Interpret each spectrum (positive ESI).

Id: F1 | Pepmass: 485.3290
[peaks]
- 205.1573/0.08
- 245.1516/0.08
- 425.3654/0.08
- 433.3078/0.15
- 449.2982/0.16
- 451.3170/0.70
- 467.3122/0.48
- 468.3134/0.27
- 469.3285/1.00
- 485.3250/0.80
Ion formula C30H45O5+; adduct and structure open. Retention 449 s.

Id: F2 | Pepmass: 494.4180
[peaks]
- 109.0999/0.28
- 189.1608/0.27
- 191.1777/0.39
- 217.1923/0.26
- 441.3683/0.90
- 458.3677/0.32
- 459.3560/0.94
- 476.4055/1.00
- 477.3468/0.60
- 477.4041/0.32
Tentative composition C30H56NO4+. Retention 450 s.
Peak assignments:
476.4055 C30H54NO3+ (loss of H2O)
441.3683 C30H49O2+ (loss of 2 H2O + NH3)
109.0999 C8H13+

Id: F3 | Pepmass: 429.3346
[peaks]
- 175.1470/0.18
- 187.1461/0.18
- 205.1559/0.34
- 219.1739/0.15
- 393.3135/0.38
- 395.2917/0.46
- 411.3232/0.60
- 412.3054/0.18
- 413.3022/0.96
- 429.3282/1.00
Ranked ion formulas (unconfirmed): C23H45N2O5+, score 0.64. The first would be C23H44N2O5 as [M+H]+. If C23H45N2O5+: peaks explained: 413.3022 C22H41N2O5+, 412.3054 C23H42NO5+, 411.3232 C23H43N2O4+, 395.2917 C22H39N2O4+, 393.3135 C23H41N2O3+, 219.1739 C15H23O+, 187.1461 C14H19+, 175.1470 C13H19+. Losses from the precursor: NH3 to 412.3054, H2O to 411.3232, 2 H2O to 393.3135. Retention 450 s.

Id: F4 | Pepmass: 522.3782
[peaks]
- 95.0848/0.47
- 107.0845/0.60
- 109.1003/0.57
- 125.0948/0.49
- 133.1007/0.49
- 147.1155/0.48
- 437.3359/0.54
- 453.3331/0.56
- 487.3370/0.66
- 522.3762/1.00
Tentative composition C30H52NO6+. This scan alone may not settle the call. Retention 451 s.
Peak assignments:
522.3762 precursor
487.3370 C30H47O5+ (loss of H2O + NH3)
147.1155 C11H15+
125.0948 C8H13O+
109.1003 C8H13+
107.0845 C8H11+
95.0848 C7H11+

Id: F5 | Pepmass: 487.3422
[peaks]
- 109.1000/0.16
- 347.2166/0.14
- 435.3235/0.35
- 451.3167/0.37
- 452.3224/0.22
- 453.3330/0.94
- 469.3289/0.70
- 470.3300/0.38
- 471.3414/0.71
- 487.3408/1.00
Ion formula C30H47O5+; adduct and structure open. Retention 452 s.

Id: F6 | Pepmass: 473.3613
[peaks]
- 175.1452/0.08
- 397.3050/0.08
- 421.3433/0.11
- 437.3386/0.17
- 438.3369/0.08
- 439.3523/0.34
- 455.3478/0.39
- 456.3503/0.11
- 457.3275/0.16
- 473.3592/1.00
Ion formula C30H49O4+; adduct and structure open. Class: Prenol lipids. This scan alone may not settle the call. Retention 459 s.
Peak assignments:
473.3592 precursor
457.3275 C29H45O4+ (loss of CH4)
455.3478 C30H47O3+ (loss of H2O)
437.3386 C30H45O2+ (loss of 2 H2O)
397.3050 C27H41O2+ (loss of C3H8O2)

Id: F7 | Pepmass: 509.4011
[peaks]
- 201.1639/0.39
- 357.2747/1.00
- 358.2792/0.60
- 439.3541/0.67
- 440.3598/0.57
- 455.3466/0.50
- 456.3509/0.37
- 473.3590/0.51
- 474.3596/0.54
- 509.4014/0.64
Losses from the precursor: H2O + NH3 to 474.3596. Retention 460 s.

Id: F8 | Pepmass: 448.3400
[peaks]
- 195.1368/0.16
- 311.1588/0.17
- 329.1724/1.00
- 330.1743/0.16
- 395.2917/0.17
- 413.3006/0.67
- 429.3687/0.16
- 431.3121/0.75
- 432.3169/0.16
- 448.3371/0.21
Tentative composition C27H46NO4+. Retention 462 s.

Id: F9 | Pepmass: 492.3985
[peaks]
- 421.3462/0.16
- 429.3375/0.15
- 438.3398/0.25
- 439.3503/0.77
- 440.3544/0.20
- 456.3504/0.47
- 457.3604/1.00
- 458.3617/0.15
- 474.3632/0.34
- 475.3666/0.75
Tentative composition C30H54NO4+. This scan alone may not settle the call. Retention 463 s.

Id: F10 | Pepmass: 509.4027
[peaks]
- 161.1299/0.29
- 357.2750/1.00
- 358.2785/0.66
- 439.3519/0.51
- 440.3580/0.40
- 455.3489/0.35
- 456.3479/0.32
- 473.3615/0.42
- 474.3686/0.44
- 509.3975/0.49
Tentative composition C30H54NO5+. What was isolated is the M+1 isotope of that ion. Retention 464 s.

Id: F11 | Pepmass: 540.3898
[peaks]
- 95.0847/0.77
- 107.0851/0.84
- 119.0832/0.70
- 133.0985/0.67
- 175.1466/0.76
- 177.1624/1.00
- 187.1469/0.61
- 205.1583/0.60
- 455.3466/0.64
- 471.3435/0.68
Ion formula C30H54NO7+; adduct and structure open. This scan alone may not settle the call. Retention 464 s.
Peak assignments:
205.1583 C14H21O+
187.1469 C14H19+
175.1466 C13H19+
107.0851 C8H11+
95.0847 C7H11+

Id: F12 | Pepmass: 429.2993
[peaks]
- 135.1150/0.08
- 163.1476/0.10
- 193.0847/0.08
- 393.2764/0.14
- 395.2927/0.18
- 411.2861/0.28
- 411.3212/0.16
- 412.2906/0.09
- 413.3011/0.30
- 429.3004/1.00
Tentative composition C27H41O4+. This scan alone may not settle the call. Retention 465 s.
Peak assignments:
429.3004 precursor
411.2861 C27H39O3+ (loss of H2O)
393.2764 C27H37O2+ (loss of 2 H2O)
193.0847 C11H13O3+
163.1476 C12H19+
135.1150 C10H15+

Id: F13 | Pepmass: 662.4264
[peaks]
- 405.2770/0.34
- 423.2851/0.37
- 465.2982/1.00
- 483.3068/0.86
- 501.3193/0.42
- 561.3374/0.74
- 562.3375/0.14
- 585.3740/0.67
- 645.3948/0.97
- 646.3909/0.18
Tentative composition C37H60NO9+. Retention 466 s.
Peak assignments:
646.3909 C36H56NO9+ (loss of CH4)
645.3948 C37H57O9+ (loss of NH3)
585.3740 C35H53O7+ (loss of C2H7NO2)
562.3375 C31H48NO8+ (loss of C6H12O)
561.3374 C32H49O8+ (loss of C5H11NO)
501.3193 C30H45O6+ (loss of C7H15NO3)
483.3068 C30H43O5+ (loss of C7H17NO4)
423.2851 C28H39O3+

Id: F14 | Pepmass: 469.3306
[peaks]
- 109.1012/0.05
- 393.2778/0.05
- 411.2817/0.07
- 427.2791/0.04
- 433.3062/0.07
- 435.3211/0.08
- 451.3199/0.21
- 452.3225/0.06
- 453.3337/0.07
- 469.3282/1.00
Tentative composition C30H45O4+. Retention 467 s.
Chance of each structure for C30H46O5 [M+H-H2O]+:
18% 11-Anhydro-16-oxoalisol A, CC(CC(O)C(O)C(C)(C)O)C1=C2C=CC3C4(C)CCC(=O)C(C)(C)C4CCC3(C)C2(C)CC1=O
82% none of these
Peak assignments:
469.3282 precursor
451.3199 C30H43O3+ (loss of H2O)
433.3062 C30H41O2+ (loss of 2 H2O)
427.2791 C27H39O4+ (loss of C3H6)
393.2778 C27H37O2+ (loss of C3H8O2)
109.1012 C8H13+

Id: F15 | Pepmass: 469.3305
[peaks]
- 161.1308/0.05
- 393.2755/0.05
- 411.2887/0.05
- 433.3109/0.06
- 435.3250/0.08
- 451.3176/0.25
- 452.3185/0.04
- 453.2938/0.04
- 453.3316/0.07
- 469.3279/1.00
Tentative composition C30H45O4+. Retention 468 s.
Peak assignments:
469.3279 precursor
453.2938 C29H41O4+ (loss of CH4)
451.3176 C30H43O3+ (loss of H2O)
433.3109 C30H41O2+ (loss of 2 H2O)
411.2887 C27H39O3+ (loss of C3H6O)
393.2755 C27H37O2+ (loss of C3H8O2)

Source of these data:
Sample origin: Euphorbia platyclada
Instrument: Maxis II q-TOF
Preparation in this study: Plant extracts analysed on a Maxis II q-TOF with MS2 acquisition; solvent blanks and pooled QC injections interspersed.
Study: Various plant parts
Tags: Euphorbia, LC-MS
MassIVE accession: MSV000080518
